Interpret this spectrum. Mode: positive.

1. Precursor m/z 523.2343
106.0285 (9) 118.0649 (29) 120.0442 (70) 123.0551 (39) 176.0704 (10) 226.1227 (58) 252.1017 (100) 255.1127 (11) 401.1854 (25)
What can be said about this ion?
Tentative composition C31H31N4O4+. Confidence 0.61. Observed at 443 s.

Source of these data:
Source: Piper
Acquired on: Orbitrap ID-X
Preparation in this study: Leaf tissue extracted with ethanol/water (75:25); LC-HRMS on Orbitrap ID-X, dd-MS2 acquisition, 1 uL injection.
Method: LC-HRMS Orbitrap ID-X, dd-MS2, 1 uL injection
Extract: ethanol/water 75:25
Material: leaf
Dataset: Piper Plants LC-HRMS Screening
Keywords: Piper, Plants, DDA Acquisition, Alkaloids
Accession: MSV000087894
